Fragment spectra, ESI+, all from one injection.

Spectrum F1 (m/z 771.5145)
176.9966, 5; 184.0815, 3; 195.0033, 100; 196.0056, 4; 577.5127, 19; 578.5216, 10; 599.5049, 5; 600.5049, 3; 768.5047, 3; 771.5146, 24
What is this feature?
Tentative composition C40H77NaO10P+. RT = 7.0 min

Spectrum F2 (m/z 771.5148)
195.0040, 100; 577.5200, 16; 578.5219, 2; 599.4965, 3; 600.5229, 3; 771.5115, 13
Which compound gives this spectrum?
Tentative composition C40H77NaO10P+. RT = 7.0 min.
Fragment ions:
  195.0040 = C3H9NaO6P+

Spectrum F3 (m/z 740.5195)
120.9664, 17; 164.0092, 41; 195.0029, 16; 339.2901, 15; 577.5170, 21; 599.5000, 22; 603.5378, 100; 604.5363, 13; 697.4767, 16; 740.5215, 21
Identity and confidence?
Likely the lipid PE 34:1 (C39H76NO8P, [M+Na]+). Another ion of the same compound would help confirm this. RT = 7.0 min.
Fragment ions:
  164.0092 = C2H8NNaO4P+
  603.5378 = C37H72NaO4+
  697.4767 = C37H71NaO8P+ (C2H5N lost)
  740.5215 = precursor

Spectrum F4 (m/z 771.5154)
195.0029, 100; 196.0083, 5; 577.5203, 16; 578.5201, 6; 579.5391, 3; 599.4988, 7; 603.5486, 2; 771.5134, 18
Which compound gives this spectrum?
C40H77NaO10P+; most likely C40H77O10P as [M+Na]+. No structure assigned. RT = 7.0 min

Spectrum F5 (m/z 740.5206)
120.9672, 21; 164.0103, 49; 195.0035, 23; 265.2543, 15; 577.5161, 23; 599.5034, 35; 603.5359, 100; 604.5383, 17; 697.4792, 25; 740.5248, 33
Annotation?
Likely the lipid PE 34:1 (C39H76NO8P, [M+Na]+). Another ion of the same compound would help confirm this. RT = 7.1 min.
Fragment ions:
  195.0035 = C3H9NaO6P+
  599.5034 = C37H68NaO4+
  697.4792 = C37H71NaO8P+ (C2H5N lost)
  740.5248 = precursor

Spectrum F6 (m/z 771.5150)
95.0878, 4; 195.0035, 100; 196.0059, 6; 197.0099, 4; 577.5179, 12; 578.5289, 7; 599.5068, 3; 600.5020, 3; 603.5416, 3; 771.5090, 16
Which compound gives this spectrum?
C40H77NaO10P+; most likely C40H77O10P as [M+Na]+. No structure assigned. RT = 7.1 min.
Fragment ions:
  195.0035 = C3H9NaO6P+

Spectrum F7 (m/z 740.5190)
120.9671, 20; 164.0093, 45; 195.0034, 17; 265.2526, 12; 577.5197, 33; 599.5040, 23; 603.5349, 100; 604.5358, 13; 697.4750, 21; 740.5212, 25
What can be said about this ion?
A weak lead: PE 34:1, C39H76NO8P, [M+Na]+. Another ion of the same compound would help confirm this. RT = 7.1 min.
Fragment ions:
  164.0093 = C2H8NNaO4P+
  195.0034 = C3H9NaO6P+
  599.5040 = C37H68NaO4+
  740.5212 = precursor

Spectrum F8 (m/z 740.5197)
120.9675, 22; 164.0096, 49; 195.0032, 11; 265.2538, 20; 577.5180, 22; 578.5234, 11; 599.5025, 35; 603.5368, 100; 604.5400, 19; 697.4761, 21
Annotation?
Likely the lipid PE 34:1 (C39H76NO8P, [M+Na]+). Another ion of the same compound would help confirm this. RT = 7.1 min.
Fragment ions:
  164.0096 = C2H8NNaO4P+
  599.5025 = C37H68NaO4+
  603.5368 = C37H72NaO4+
  697.4761 = C37H71NaO8P+ (C2H5N lost)

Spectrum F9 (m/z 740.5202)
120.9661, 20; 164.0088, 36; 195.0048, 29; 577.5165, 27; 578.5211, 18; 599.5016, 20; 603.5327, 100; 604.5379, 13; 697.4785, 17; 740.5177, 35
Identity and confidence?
A weak lead: PE 34:1, C39H76NO8P, [M+Na]+. RT = 7.1 min.
Fragment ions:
  164.0088 = C2H8NNaO4P+
  697.4785 = C37H71NaO8P+ (C2H5N lost)
  740.5177 = precursor

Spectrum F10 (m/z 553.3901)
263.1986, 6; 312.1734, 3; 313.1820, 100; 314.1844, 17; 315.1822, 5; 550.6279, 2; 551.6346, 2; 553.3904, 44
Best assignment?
C30H58NaO5S+; most likely C30H58O5S as [M+Na]+. No structure assigned. RT = 7.6 min.
Fragment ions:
  263.1986 = C15H28NaO2+
  313.1820 = C15H30NaO3S+
  553.3904 = precursor
Chance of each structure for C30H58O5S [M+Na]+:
  Didodecyl 3,3'-sulphinylbispropionate, CCCCCCCCCCCCOC(=O)CC[S+]([O-])CCC(=O)OCCCCCCCCCCCC 0.37
  something else 0.63

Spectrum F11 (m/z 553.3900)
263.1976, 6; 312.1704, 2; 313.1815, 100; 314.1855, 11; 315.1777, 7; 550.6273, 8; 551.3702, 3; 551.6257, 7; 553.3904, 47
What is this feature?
C30H58NaO5S+; most likely C30H58O5S as [M+Na]+. No structure assigned. RT = 7.6 min.
Fragment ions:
  263.1976 = C15H28NaO2+
  313.1815 = C15H30NaO3S+
  553.3904 = precursor
Chance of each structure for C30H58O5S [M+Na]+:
  Didodecyl 3,3'-sulphinylbispropionate, CCCCCCCCCCCCOC(=O)CC[S+]([O-])CCC(=O)OCCCCCCCCCCCC 0.37
  something else 0.63

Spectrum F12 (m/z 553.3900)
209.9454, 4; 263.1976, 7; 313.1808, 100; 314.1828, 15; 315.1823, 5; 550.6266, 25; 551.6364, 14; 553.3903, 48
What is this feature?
Tentative composition C30H58NaO5S+. RT = 7.6 min.
Fragment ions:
  263.1976 = C15H28NaO2+
  313.1808 = C15H30NaO3S+
  553.3903 = precursor
Chance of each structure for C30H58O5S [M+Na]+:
  Didodecyl 3,3'-sulphinylbispropionate, CCCCCCCCCCCCOC(=O)CC[S+]([O-])CCC(=O)OCCCCCCCCCCCC 0.37
  something else 0.63

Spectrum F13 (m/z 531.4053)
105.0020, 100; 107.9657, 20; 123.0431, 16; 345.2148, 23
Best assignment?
C30H59O5S+; most likely C30H58O5S as [M+H]+. No structure assigned. This scan alone may not settle the call. RT = 7.6 min.
Fragment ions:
  105.0020 = C3H5O2S+
  345.2148 = C18H33O4S+
Chance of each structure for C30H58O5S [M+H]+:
  Didodecyl 3,3'-sulphinylbispropionate, CCCCCCCCCCCCOC(=O)CC[S+]([O-])CCC(=O)OCCCCCCCCCCCC 0.43
  something else 0.57

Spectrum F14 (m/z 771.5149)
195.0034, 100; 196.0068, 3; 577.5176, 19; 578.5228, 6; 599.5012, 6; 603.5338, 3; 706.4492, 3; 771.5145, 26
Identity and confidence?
C40H77NaO10P+; most likely C40H77O10P as [M+Na]+. No structure assigned. Class: Glycerophospholipids. RT = 7.7 min.
Fragment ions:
  195.0034 = C3H9NaO6P+
  771.5145 = precursor

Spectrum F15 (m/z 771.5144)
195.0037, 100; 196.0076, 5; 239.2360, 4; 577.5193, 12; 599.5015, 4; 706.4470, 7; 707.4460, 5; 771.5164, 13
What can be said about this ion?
Tentative composition C40H77NaO10P+. RT = 7.8 min.
Fragment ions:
  195.0037 = C3H9NaO6P+
  771.5164 = precursor

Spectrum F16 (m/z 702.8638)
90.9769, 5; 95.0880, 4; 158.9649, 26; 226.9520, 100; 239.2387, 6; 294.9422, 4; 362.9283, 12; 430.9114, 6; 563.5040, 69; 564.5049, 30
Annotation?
Probably not a sample metabolite as such: salt cluster ion, C7H14O21P2Na9+. This scan alone may not settle the call. RT = 9.3 min

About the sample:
Sample origin: Escherichia coli
MS platform: impact HD
Study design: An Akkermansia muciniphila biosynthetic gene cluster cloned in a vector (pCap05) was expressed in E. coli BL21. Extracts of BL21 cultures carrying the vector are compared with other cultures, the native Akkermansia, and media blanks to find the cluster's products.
This injection: strain: BL21; extract: methanol-water (4:1); genotype: carries pCap05 vector with Akkermansia BGC
Data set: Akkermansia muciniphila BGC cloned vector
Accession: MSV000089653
